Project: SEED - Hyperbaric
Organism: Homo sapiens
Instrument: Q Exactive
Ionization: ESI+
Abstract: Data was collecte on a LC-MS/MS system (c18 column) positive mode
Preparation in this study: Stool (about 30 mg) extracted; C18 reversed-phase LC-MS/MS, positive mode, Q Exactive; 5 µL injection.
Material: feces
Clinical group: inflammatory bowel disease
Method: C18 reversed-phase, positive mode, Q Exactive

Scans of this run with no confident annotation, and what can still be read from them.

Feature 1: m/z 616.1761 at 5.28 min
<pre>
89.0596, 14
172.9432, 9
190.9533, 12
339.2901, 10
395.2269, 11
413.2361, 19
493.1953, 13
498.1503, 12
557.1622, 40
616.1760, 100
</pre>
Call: Fragments with one fitting formula: 89.0596 C4H9O2+.

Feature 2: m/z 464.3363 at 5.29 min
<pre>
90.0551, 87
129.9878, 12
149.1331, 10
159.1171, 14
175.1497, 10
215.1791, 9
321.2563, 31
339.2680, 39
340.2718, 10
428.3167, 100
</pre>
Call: [M+H]+ of C27H45NO5; probably Ala-DCA, CC(NC(=O)CCC(C)C1CCC2C3CCC4CC(O)CCC4(C)C3CC(O)C12C)C(=O)O or a near isomer. (p = 0.83).
Annotated peaks: 90.0551: C3H8NO2+ | 149.1331: C11H17+ | 159.1171: C12H15+ | 215.1791: C16H23+ | 339.2680: C24H35O+ | 428.3167: C27H42NO3+ (2 H2O lost)

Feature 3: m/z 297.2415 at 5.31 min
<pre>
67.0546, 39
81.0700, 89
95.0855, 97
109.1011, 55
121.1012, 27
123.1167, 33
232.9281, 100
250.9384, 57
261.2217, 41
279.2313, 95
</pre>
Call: Ion formula C18H33O3+; adduct and structure open. (p = 1.00).
Annotated peaks: 67.0546: C5H7+ | 81.0700: C6H9+ | 95.0855: C7H11+ | 109.1011: C8H13+ | 121.1012: C9H13+ | 123.1167: C9H15+ | 261.2217: C18H29O+ (2 H2O lost) | 279.2313: C18H31O2+ (H2O lost)
